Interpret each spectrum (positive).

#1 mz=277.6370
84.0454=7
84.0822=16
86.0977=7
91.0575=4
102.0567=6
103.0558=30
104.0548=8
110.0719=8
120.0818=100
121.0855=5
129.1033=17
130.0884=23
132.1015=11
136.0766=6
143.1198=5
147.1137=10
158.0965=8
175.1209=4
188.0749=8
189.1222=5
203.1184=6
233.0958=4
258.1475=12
No confident match or formula. tR 0.8 min.

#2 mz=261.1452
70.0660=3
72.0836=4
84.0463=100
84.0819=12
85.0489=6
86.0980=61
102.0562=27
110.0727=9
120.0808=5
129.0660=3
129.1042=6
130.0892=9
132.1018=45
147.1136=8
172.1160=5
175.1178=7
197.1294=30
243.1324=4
Best ion formula, uncertain: C11H21N2O5+. This scan alone may not settle the call. Some main peaks are unassigned, so the spectrum may be mixed. tR 0.7 min.

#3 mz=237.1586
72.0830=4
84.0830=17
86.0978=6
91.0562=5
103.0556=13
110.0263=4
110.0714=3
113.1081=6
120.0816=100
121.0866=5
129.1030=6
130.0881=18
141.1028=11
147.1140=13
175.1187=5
Ion C13H21N2O2+, likely [M+H]+ of C13H20N2O2; structure open. This scan alone may not settle the call. tR 0.7 min.
Peak formulas, by exact mass: 86.0978: C5H12N+; 103.0556: C8H7+; 113.1081: C6H13N2+; 141.1028: C7H13N2O+ loss of C6H8O; 147.1140: C6H15N2O2+ loss of C7H6

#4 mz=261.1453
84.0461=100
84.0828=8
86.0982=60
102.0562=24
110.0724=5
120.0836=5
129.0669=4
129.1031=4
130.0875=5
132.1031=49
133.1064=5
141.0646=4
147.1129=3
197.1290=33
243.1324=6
Best ion formula, uncertain: C11H21N2O5+. This scan alone may not settle the call. Some main peaks are unassigned, so the spectrum may be mixed. tR 0.7 min.

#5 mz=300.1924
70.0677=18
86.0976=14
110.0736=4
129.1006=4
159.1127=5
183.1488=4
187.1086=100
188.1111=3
Ion C14H26N3O4+, likely [M+H]+ of C14H25N3O4; structure open. tR 0.9 min.
Peak formulas, by exact mass: 86.0976: C5H12N+; 159.1127: C7H15N2O2+; 187.1086: C8H15N2O3+
Structure candidates for C14H25N3O4 [M+H]+, most likely first: 16% Ile-Pro-Ala, CCC(C)C(N)C(=O)N1CCCC1C(=O)NC(C)C(=O)O; 11% Leu-Pro-Ala, CC(C)CC(N)C(=O)N1CCCC1C(=O)NC(C)C(=O)O; 73% other

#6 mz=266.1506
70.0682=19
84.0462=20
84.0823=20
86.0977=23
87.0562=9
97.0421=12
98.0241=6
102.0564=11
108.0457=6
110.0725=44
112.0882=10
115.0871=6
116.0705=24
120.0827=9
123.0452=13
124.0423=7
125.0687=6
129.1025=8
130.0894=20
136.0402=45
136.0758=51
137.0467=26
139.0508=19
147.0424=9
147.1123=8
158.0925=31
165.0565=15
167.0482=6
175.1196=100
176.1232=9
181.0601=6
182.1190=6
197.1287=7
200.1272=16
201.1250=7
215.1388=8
Fragments with one fitting formula: 158.0925 C6H12N3O2+, 139.0508 C6H7N2O2+, 123.0452 C7H7O2+, 116.0705 C5H10NO2+, 115.0871 C5H11N2O+, 108.0457 C6H6NO+, 102.0564 C4H8NO2+, 98.0241 C4H4NO2+, 87.0562 C3H7N2O+, 86.0977 C5H12N+. tR 0.4 min.

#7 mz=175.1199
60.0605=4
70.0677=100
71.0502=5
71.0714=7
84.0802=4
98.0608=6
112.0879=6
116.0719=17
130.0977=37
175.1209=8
Likely Arginine, NC(N)=NCCCC(N)C(=O)O (C6H14N4O2, [M+H]+). Some main peaks are unassigned, so the spectrum may be mixed. tR 0.2 min.

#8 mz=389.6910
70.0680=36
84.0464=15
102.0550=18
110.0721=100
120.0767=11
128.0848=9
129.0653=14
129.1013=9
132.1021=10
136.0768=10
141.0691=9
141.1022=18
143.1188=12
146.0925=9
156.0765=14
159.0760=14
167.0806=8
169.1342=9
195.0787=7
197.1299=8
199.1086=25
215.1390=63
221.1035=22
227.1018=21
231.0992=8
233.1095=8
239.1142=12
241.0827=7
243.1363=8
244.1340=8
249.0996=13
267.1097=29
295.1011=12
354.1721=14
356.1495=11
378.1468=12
Fragments with one fitting formula: 146.0925 C5H12N3O2+, 143.1188 C7H15N2O+, 102.0550 C4H8NO2+. tR 0.9 min.

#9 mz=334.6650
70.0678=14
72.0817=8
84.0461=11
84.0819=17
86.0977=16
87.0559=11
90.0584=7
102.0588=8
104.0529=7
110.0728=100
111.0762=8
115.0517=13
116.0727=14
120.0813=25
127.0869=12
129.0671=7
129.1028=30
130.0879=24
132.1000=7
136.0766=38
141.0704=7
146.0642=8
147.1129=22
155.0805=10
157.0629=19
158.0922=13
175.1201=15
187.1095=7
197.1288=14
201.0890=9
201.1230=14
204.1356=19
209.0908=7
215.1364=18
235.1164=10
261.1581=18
Fragments with one fitting formula: 130.0879 C6H12NO2+, 87.0559 C3H7N2O+, 86.0977 C5H12N+, 84.0819 C5H10N+, 72.0817 C4H10N+. tR 0.7 min.

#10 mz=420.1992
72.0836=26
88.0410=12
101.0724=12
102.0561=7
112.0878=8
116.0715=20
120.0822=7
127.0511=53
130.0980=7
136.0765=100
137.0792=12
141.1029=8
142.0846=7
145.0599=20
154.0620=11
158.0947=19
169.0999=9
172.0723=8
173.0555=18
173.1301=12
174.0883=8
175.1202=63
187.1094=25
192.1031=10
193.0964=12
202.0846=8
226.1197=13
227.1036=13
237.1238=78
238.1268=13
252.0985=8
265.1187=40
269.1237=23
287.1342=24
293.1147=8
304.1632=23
Fragments with one fitting formula: 173.0555 C6H9N2O4+, 116.0715 C5H10NO2+, 102.0561 C4H8NO2+, 101.0724 C4H9N2O+. tR 1.0 min.

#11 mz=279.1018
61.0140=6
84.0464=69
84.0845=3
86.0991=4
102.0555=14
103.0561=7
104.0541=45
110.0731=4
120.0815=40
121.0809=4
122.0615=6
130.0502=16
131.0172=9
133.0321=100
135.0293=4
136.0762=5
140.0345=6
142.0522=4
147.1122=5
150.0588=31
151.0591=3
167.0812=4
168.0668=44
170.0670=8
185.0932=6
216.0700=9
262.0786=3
Likely gamma-Glutamylmethionine, CSCCC(NC(=O)CCC(N)C(=O)O)C(=O)O (C10H18N2O5S, [M+H]+). Likely class: Carboxylic acids and derivatives. tR 0.5 min.
Peak formulas, by exact mass: 102.0555: C4H8NO2+ (piece *CCC(N)C(=O)O); 104.0541: C4H10NS+; 122.0615: C7H8NO+; 130.0502: C5H8NO3+ (piece *C(=O)CCC(N)C(=O)O); 131.0172: C5H7O2S+; 133.0321: C5H9O2S+ (piece *C(CCSC)C(=O)O); 140.0345: C6H6NO3+; 150.0588: C5H12NO2S+ (piece *NC(CCSC)C(=O)O); 168.0668: C8H10NO3+; 185.0932: C8H13N2O3+ loss of C2H6O2S; 216.0700: C9H14NO3S+ loss of CH5NO2
Structure candidates for C10H18N2O5S [M+H]+, most likely first: 78% gamma-Glutamylmethionine, CSCCC(NC(=O)CCC(N)C(=O)O)C(=O)O; 22% other

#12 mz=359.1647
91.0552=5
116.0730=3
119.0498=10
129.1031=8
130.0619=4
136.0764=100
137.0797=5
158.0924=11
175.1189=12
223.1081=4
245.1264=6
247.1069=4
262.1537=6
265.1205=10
Fragments with one fitting formula: 158.0924 C6H12N3O2+, 91.0552 C7H7+. tR 0.8 min.

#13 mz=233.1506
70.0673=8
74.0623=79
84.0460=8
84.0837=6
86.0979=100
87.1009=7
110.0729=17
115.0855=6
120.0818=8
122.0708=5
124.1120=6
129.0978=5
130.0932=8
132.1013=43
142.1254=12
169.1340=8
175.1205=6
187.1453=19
Ion C10H21N2O4+, likely [M+H]+ of C10H20N2O4; structure open. Likely class: Carboxylic acids and derivatives. This scan alone may not settle the call. tR 0.6 min.
Peak formulas, by exact mass: 86.0979: C5H12N+; 124.1120: C8H14N+; 169.1340: C9H17N2O+ loss of CH2O2 + H2O; 187.1453: C9H19N2O2+ loss of CH2O2
Structure candidates for C10H20N2O4 [M+H]+, most likely first: 17% Thr-Ile, CCC(C)C(NC(=O)C(N)C(C)O)C(=O)O; 5% Threonylleucine, CC(C)CC(NC(=O)C(N)C(C)O)C(=O)O; 78% other

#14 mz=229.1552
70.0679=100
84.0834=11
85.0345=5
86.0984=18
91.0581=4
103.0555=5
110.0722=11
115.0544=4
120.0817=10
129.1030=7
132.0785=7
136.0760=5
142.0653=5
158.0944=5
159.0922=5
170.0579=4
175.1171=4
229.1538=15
Ion C11H21N2O3+, likely [M+H]+ of C11H20N2O3; structure open. Some main peaks are unassigned, so the spectrum may be mixed. tR 0.7 min.

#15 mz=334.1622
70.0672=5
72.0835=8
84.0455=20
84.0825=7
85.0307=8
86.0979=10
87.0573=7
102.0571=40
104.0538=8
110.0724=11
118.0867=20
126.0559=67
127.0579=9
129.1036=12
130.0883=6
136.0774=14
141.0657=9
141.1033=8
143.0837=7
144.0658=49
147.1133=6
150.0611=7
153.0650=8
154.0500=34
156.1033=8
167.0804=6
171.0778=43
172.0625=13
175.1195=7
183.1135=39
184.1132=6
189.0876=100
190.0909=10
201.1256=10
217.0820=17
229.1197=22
Tentatively Ser-Glu-Val, CC(C)C(NC(=O)C(CCC(=O)O)NC(=O)C(N)CO)C(=O)O or a related isomer (C13H23N3O7, [M+H]+). tR 0.4 min.
Peak formulas, by exact mass: 84.0455: C4H6NO+; 110.0724: C5H8N3+; 118.0867: C5H12NO2+; 126.0559: C6H8NO2+; 141.0657: C6H9N2O2+; 141.1033: C7H13N2O+; 144.0658: C6H10NO3+; 147.1133: C6H15N2O2+; 154.0500: C7H8NO3+; 156.1033: C8H14NO2+; 171.0778: C7H11N2O3+; 183.1135: C9H15N2O2+; 189.0876: C7H13N2O4+; 201.1256: C9H17N2O3+; 217.0820: C8H13N2O5+; 229.1197: C10H17N2O4+
Structure candidates for C13H23N3O7 [M+H]+, most likely first: 57% Ser-Glu-Val, CC(C)C(NC(=O)C(CCC(=O)O)NC(=O)C(N)CO)C(=O)O; 4% Glu-Ser-Val, CC(C)C(NC(=O)C(CO)NC(=O)C(N)CCC(=O)O)C(=O)O; 39% other

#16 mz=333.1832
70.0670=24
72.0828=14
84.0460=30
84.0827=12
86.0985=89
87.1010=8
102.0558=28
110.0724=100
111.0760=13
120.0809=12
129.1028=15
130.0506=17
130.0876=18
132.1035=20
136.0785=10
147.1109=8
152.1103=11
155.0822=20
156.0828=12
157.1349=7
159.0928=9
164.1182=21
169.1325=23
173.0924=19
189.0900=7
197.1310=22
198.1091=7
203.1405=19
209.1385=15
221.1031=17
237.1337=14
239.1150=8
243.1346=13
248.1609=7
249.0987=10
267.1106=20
Best ion formula, uncertain: C14H26N3O6+. The selected precursor is its M+1 isotope peak. tR 1.0 min.

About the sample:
Source: Mus musculus
MS platform: impact
Preparation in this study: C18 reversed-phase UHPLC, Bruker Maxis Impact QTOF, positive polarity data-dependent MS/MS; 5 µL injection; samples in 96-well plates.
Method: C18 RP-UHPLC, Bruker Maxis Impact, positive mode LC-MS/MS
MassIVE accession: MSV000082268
